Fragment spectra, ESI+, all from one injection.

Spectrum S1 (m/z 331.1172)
ABUNDANT (>25%): m/z 58.0654, 91.0542 [C7H7+], 238.2528, 331.1177 [C18H19O6+ precursor]
LESS ABUNDANT (5-25%): m/z 69.0700 [C5H9+], 71.0492 [C4H7O+], 81.0699 [C6H9+], 83.0855 [C6H11+], 85.0649 [C5H9O+], 92.0574, 95.0855 [C7H11+], 107.0854 [C8H11+], 109.1012 [C8H13+], 137.0596 [C8H9O2+ (loss of C10H10O4)], 145.0498 [C6H9O4+ (loss of C12H10O2)], 149.0596 [C9H9O2+ (loss of C9H10O4)], 163.1480, 181.1589, 183.0806 [C13H11O+ (loss of C5H8O5)], 198.1854, 211.0753 [C14H11O2+ (loss of C4H8O4)], 239.2557, 243.1011 [C15H15O3+ (loss of C3H4O3)], 253.0860 [C16H13O3+ (loss of C2H6O3)], 271.0969 [C16H15O4+ (loss of C2H4O2)], 277.1805, 295.1328, 312.2188, 313.1436, 313.1800, 315.1802
LOW ABUNDANCE (<5%): m/z 93.0699 [C7H9+], 115.0389 [C5H7O3+], 121.1013 [C9H13+], 125.0961 [C8H13O+], 135.1167 [C10H15+ (loss of C8H4O6)]
Call: Ion formula probably C18H19O6+. Estimated probability 0.58. Retention time: 5.0 min.

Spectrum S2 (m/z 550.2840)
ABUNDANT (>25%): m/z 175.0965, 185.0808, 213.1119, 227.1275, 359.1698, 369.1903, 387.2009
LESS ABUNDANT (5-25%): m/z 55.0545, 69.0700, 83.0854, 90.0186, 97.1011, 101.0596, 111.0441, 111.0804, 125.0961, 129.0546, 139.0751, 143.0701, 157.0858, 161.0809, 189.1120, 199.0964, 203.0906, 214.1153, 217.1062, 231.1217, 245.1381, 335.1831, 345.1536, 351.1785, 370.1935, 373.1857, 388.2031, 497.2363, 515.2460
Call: Neutral losses: H2O + NH3 to 515.2460. By mass alone: 161.0809 C7H13O4+, 157.0858 C8H13O3+, 143.0701 C7H11O3+, 129.0546 C6H9O3+, 125.0961 C8H13O+, 111.0804 C7H11O+, 111.0441 C6H7O2+, 101.0596 C5H9O2+, 97.1011 C7H13+, 83.0854 C6H11+, 69.0700 C5H9+, 55.0545 C4H7+. No formula scored well. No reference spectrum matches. Retention time: 4.9 min.

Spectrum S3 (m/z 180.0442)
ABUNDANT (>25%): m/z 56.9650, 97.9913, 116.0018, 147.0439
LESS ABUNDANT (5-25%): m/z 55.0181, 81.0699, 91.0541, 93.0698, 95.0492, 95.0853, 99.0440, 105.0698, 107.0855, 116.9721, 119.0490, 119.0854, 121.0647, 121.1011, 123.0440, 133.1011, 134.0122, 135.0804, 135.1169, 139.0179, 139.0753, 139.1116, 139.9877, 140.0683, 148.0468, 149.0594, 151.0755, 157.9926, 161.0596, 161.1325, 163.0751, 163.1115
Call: By mass alone: 105.0698 C8H9+, 55.0181 C3H3O+. No formula scored well. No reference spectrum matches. Retention time: 4.9 min.

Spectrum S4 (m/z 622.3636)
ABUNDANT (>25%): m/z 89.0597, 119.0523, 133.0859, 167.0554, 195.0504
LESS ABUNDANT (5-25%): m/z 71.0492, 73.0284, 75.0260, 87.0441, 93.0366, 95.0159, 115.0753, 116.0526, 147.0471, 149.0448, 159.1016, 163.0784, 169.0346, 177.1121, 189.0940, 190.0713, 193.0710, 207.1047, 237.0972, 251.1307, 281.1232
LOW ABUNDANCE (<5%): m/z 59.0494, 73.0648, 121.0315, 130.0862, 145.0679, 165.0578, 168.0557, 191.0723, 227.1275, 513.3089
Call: By mass alone: 159.1016 C8H15O3+, 133.0859 C6H13O3+, 115.0753 C6H11O2+, 89.0597 C4H9O2+, 87.0441 C4H7O2+, 73.0284 C3H5O2+, 71.0492 C4H7O+. Often a marker: 133.0859 (polyethylene glycol unit), 89.0597 (polyethylene glycol unit); isomers are possible. No formula scored well. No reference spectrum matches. Retention time: 5.0 min.

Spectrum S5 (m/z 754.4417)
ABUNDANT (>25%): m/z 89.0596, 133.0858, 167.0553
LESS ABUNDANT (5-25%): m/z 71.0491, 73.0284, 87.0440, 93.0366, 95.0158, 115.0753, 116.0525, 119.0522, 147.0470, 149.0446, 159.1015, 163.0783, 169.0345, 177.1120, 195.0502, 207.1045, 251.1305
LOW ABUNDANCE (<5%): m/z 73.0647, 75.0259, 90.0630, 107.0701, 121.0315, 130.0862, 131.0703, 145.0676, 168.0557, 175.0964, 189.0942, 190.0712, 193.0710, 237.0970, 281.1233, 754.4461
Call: By mass alone: 159.1015 C8H15O3+, 149.0446 C5H9O5+, 133.0858 C6H13O3+, 115.0753 C6H11O2+, 89.0596 C4H9O2+, 87.0440 C4H7O2+, 73.0284 C3H5O2+, 71.0491 C4H7O+. Often a marker: 133.0858 (polyethylene glycol unit), 89.0596 (polyethylene glycol unit); isomers are possible. No formula scored well. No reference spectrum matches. Retention time: 5.1 min.

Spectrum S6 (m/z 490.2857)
ABUNDANT (>25%): m/z 89.0596 [C4H9O2+], 93.0366, 95.0158, 119.0522, 133.0858 [C6H13O3+], 147.0471, 163.0783, 167.0553 [C5H11O6+], 195.0503 [C6H11O7+], 207.1044 [C15H13N+•]
LESS ABUNDANT (5-25%): m/z 59.0493 [C3H7O+], 71.0491 [C4H7O+], 73.0284 [C3H5O2+], 73.0647 [C4H9O+], 75.0259, 87.0439 [C4H7O2+], 91.0541 [C7H7+], 103.0752 [C5H11O2+], 116.0526, 118.0318, 121.0315, 125.0959 [C8H13O+], 149.0447 [C5H9O5+], 165.0576, 169.0347 [C4H9O7+], 177.1120 [C8H17O4+], 190.0714 [C7H12NO5+], 193.0709 [C7H13O6+], 227.1265, 237.0967 [C9H17O7+], 251.1303 [C17H17NO+•], 281.1229, 330.3147, 335.1824, 381.2301, 450.2639
Call: Ion formula probably C20H44NO12+. This spectrum alone may not be enough to confirm it. Estimated probability 0.68. Retention time: 4.9 min.

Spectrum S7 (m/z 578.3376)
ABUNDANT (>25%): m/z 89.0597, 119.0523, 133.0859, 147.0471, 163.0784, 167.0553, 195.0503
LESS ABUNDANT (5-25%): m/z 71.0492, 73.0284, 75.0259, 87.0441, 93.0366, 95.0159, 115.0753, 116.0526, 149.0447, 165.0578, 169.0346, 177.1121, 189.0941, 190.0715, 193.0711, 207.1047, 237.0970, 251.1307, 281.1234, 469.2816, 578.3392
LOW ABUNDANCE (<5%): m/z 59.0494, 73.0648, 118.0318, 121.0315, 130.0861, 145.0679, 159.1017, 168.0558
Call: By mass alone: 149.0447 C5H9O5+, 133.0859 C6H13O3+, 115.0753 C6H11O2+, 89.0597 C4H9O2+, 87.0441 C4H7O2+, 73.0284 C3H5O2+, 71.0492 C4H7O+. Often a marker: 133.0859 (polyethylene glycol unit), 89.0597 (polyethylene glycol unit); isomers are possible. No formula scored well. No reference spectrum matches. Retention time: 5.0 min.

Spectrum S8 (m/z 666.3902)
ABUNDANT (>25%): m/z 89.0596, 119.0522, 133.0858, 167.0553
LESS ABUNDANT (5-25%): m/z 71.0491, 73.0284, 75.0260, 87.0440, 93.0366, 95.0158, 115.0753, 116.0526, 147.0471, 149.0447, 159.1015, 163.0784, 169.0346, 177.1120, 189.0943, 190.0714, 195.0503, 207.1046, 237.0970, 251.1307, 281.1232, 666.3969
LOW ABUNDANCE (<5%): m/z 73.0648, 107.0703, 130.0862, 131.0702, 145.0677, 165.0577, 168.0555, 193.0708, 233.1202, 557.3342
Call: By mass alone: 159.1015 C8H15O3+, 149.0447 C5H9O5+, 133.0858 C6H13O3+, 115.0753 C6H11O2+, 89.0596 C4H9O2+, 87.0440 C4H7O2+, 73.0284 C3H5O2+, 71.0491 C4H7O+. Often a marker: 133.0858 (polyethylene glycol unit), 89.0596 (polyethylene glycol unit); isomers are possible. Candidate ion formulas, none certain: C32H60NO11S+, score 0.09. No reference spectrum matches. Retention time: 5.0 min.

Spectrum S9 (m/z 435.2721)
ABUNDANT (>25%): m/z 435.2733 [C23H40NaO6+ precursor]
LESS ABUNDANT (5-25%): m/z 155.1430 [C10H19O+], 338.3416
LOW ABUNDANCE (<5%): m/z 69.0700 [C5H9+], 81.0697 [C6H9+], 83.0854 [C6H11+], 85.0645 [C5H9O+], 89.0597, 91.0542 [C7H7+], 93.0700 [C7H9+], 95.0856 [C7H11+], 97.1011 [C7H13+], 99.0441 [C5H7O2+], 107.0856 [C8H11+], 109.1012 [C8H13+], 121.0647 [C8H9O+], 121.1011 [C9H13+], 123.0803 [C8H11O+], 125.0962 [C8H13O+], 135.0804 [C9H11O+], 149.0594 [C9H9O2+], 153.0912 [C9H13O2+], 167.0702 [C9H11O3+], 175.0966 [C8H15O4+], 177.0544 [C10H9O3+], 181.0496 [C9H9O4+], 181.0861 [C10H13O3+], 184.2061, 189.1123 [C9H17O4+], 209.0808 [C11H13O4+], 227.1274 [C12H19O4+], 233.0802, 245.1363 [C10H22NaO5+ (loss of C13H18O)], 356.3516, 399.2462, 417.2653
Call: Likely formula C23H40O6 ([M+Na]+, ion C23H40NaO6+). This ion alone may not settle the call. Estimated probability 0.82. Retention time: 5.0 min.

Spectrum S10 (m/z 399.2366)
ABUNDANT (>25%): m/z 67.0543 [C5H7+], 83.0855 [C6H11+], 97.1012 [C7H13+], 109.1012 [C8H13+], 125.0960 [C8H13O+], 173.1172 [C9H17O3+], 189.1121 [C9H17O4+], 227.1276 [C12H19O4+ (loss of C9H16O3)], 399.2379 [C21H35O7+ precursor]
LESS ABUNDANT (5-25%): m/z 55.0545 [C4H7+], 59.0494 [C3H7O+], 69.0335 [C4H5O+], 69.0700 [C5H9+], 71.0492 [C4H7O+], 81.0699 [C6H9+], 85.0648 [C5H9O+], 89.0595 [C4H9O2+], 91.0542 [C7H7+], 93.0698 [C7H9+], 95.0855 [C7H11+], 97.0648 [C6H9O+], 99.0441 [C5H7O2+], 101.0598 [C5H9O2+], 107.0855 [C8H11+], 111.0804 [C7H11O+], 119.0854 [C9H11+], 135.0801 [C9H11O+], 137.0960 [C9H13O+], 153.0909 [C9H13O2+], 155.1066 [C9H15O2+], 155.1431 [C10H19O+], 171.1015 [C9H15O3+], 302.2847
LOW ABUNDANCE (<5%): m/z 79.0542 [C6H7+], 126.0994, 199.0733
Call: Likely formula C21H34O7 ([M+H]+, ion C21H35O7+). Estimated probability 0.71. Retention time: 5.1 min.

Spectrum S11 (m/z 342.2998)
ABUNDANT (>25%): m/z 139.0752 [C8H11O2+], 157.0857 [C8H13O3+ (loss of C12H27N)], 342.2997 [C20H40NO3+ precursor]
LESS ABUNDANT (5-25%): m/z 97.0647 [C6H9O+], 111.0803 [C7H11O+], 186.2215 [C12H28N+ (loss of C8H12O3)]
LOW ABUNDANCE (<5%): m/z 55.0180, 67.0542, 76.0392 [C2H6NO2+], 81.0698, 83.0854, 93.0698 [C7H9+], 95.0854 [C7H11+], 97.1010, 101.0233, 105.0335, 107.0854, 109.1011, 111.0440 [C6H7O2+], 123.0803, 125.0960 [C8H13O+], 140.0786, 158.0892, 163.0750, 175.1480, 182.1173, 184.1331, 187.2251, 189.1120, 193.1585, 200.1276, 202.1437, 228.1229, 249.1846, 268.1907
Call: Likely formula C20H39NO3 ([M+H]+, ion C20H40NO3+). This scan alone may not settle the call. Estimated probability 0.72. Retention time: 4.9 min.

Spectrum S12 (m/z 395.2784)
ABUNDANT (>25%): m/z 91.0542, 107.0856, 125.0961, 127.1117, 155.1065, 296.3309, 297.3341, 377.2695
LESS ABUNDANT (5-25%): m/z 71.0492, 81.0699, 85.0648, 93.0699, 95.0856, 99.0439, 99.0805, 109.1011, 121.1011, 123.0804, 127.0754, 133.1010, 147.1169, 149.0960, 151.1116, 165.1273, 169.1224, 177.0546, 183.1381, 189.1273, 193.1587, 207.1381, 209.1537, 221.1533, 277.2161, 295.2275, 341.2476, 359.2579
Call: Neutral losses: 2 H2O to 359.2579, 3 H2O to 341.2476. By mass alone: 169.1224 C10H17O2+, 165.1273 C11H17O+, 155.1065 C9H15O2+, 151.1116 C10H15O+, 149.0960 C10H13O+, 147.1169 C11H15+, 133.1010 C10H13+, 127.1117 C8H15O+, 127.0754 C7H11O2+, 125.0961 C8H13O+, 123.0804 C8H11O+, 121.1011 C9H13+, 109.1011 C8H13+, 107.0856 C8H11+, 99.0805 C6H11O+, 99.0439 C5H7O2+, 95.0856 C7H11+, 93.0699 C7H9+, 91.0542 C7H7+, 85.0648 C5H9O+, 81.0699 C6H9+, 71.0492 C4H7O+. Often a marker: 91.0542 (benzyl or tropylium); isomers are possible. No formula scored well. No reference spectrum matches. Retention time: 5.0 min.

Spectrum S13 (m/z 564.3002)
ABUNDANT (>25%): m/z 125.0960 [C8H13O+], 175.0964 [C8H15O4+], 189.1120 [C9H17O4+], 213.1120 [C11H17O4+], 227.1276 [C12H19O4+], 383.2061 [C20H31O7+ (loss of C6H15NO5)], 401.2167 [C20H33O8+ (loss of C6H13NO4)]
LESS ABUNDANT (5-25%): m/z 55.0545 [C4H7+], 59.0493 [C3H7O+], 69.0699 [C5H9+], 81.0699 [C6H9+], 83.0854 [C6H11+], 95.0853 [C7H11+], 97.1012 [C7H13+], 101.0598 [C5H9O2+], 107.0855 [C8H11+], 111.0439 [C6H7O2+], 111.0804 [C7H11O+], 129.0546 [C6H9O3+], 139.0753 [C8H11O2+], 157.0860 [C8H13O3+], 185.0810 [C9H13O4+], 199.0964 [C10H15O4+], 228.1311, 231.1223 [C11H19O5+], 245.1380 [C12H21O5+], 341.1599 [C17H25O7+], 355.1729, 359.1699 [C17H27O8+], 365.1946, 373.1855 [C18H29O8+ (loss of C8H17NO4)], 384.2098, 511.2547 [C26H39O10+ (loss of 2 H2O + NH3)], 529.2629 [C26H41O11+ (loss of H2O + NH3)]
LOW ABUNDANCE (<5%): m/z 109.0647 [C7H9O+], 153.0903 [C9H13O2+]
Call: Likely formula C26H42O12 ([M+NH4]+, ion C26H46NO12+). Estimated probability 0.81. Retention time: 5.1 min.

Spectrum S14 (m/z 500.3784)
ABUNDANT (>25%): m/z 59.0494 [C3H7O+], 117.0909 [C6H13O2+]
LESS ABUNDANT (5-25%): m/z 57.0338 [C3H5O+], 175.1328 [C9H19O3+], 233.1745 [C12H25O4+]
LOW ABUNDANCE (<5%): m/z 60.0528, 99.0804, 115.0752 [C6H11O2+], 483.3536 [C24H51O9+ (loss of NH3)]
Call: [M+NH4]+ of C24H50O9, probably PPG (8), CC(O)COC(C)COC(C)COC(C)COC(C)COC(C)COC(C)COC(C)CO. Likely class: Organooxygen compounds. Estimated probability 0.72. Retention time: 4.9 min.
Chance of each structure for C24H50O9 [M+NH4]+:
  PPG (8), CC(O)COC(C)COC(C)COC(C)COC(C)COC(C)COC(C)COC(C)CO: 0.72
  CC(O)COC(C)COC(C)COC(C)COCC(C)OCC(C)OCC(C)OCC(C)O: 0.06
  something else: 0.22

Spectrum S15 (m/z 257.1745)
ABUNDANT (>25%): m/z 175.1480 [C13H19+ (loss of CH6O4)], 193.1587 [C13H21O+ (loss of CH2O2 + H2O)], 257.1743 [C14H25O4+ precursor]
LESS ABUNDANT (5-25%): m/z 67.0543 [C5H7+ (loss of C9H18O4)], 69.0699 [C5H9+ (loss of C9H16O4)], 81.0699 [C6H9+ (loss of C8H16O4)], 83.0855 [C6H11+ (loss of C8H14O4)], 93.0698 [C7H9+ (loss of C7H16O4)], 95.0855 [C7H11+ (loss of C7H14O4)], 97.1012 [C7H13+ (loss of C7H12O4)], 107.0855 [C8H11+ (loss of C6H14O4)], 109.1012 [C8H13+ (loss of C6H12O4)], 111.0804 [C7H11O+ (loss of C7H14O3)], 119.0855 [C9H11+ (loss of C5H14O4)], 121.1011 [C9H13+ (loss of C5H12O4)], 123.0804 [C8H11O+ (loss of C6H14O3)], 133.1011 [C10H13+ (loss of C4H12O4)], 137.0961 [C9H13O+ (loss of C5H12O3)], 147.1168 [C11H15+ (loss of C3H10O4)], 151.1482 [C11H19+ (loss of C3H6O4)], 185.1325 [C14H17+ (loss of H8O4)], 203.1430 [C14H19O+ (loss of 3 H2O)], 221.1535 [C14H21O2+ (loss of 2 H2O)], 239.1638 [C14H23O3+ (loss of H2O)]
LOW ABUNDANCE (<5%): m/z 55.0546 [C4H7+], 57.0702 [C4H9+], 71.0492 [C4H7O+ (loss of C10H18O3)], 85.0648 [C5H9O+ (loss of C9H16O3)], 91.0541 [C7H7+ (loss of C7H18O4)], 97.0648 [C6H9O+ (loss of C8H16O3)], 105.0699 [C8H9+ (loss of C6H16O4)], 113.0598 [C6H9O2+ (loss of C8H16O2)], 135.1167 [C10H15+ (loss of C4H10O4)], 149.1325 [C11H17+ (loss of C3H8O4)], 161.1326 [C12H17+ (loss of C2H8O4)], 176.1512
Call: A weak lead: FA 14:2;O2, C14H24O4, [M+H]+. Estimated probability 0.65. Retention time: 5.1 min.

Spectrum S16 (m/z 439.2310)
ABUNDANT (>25%): m/z 439.2303 [C21H36NaO8+ precursor]
LESS ABUNDANT (5-25%): m/z 211.0940 [C9H16NaO4+], 251.1252 [C12H20NaO4+ (loss of C9H16O4)], 267.1203 [C12H20NaO5+ (loss of C9H16O3)], 340.3569
LOW ABUNDANCE (<5%): m/z 59.0494 [C3H7O+], 67.0544 [C5H7+], 69.0700 [C5H9+], 81.0699 [C6H9+], 83.0855 [C6H11+], 85.0647 [C5H9O+], 91.0542 [C7H7+], 93.0696 [C7H9+], 95.0854 [C7H11+], 97.0649 [C6H9O+], 97.1011 [C7H13+], 99.0441 [C5H7O2+], 99.0806 [C6H11O+], 101.0597 [C5H9O2+], 107.0857 [C8H11+], 109.0650 [C7H9O+], 109.1013 [C8H13+], 111.0805 [C7H11O+], 121.1014 [C9H13+], 125.0961 [C8H13O+], 133.1013 [C10H13+], 135.1164 [C10H15+], 149.0956 [C10H13O+], 173.1175 [C9H17O3+], 189.1120 [C9H17O4+], 195.0994 [C9H16NaO3+], 229.1431 [C12H21O4+], 245.1375 [C12H21O5+ (loss of C9H15NaO3)], 341.3604, 358.3674, 359.3710
Call: Likely formula C21H36O8 ([M+Na]+, ion C21H36NaO8+). Estimated probability 0.94. Retention time: 5.1 min.

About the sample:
Source given for the study: built environment
Mass spectrometer: Q Exactive
Run details: surface location: water_fountain; method: C18 positive ESI Q Exactive Plus; material: plastic surface swab; extract: 50% ethanol; setting: research building
Dataset: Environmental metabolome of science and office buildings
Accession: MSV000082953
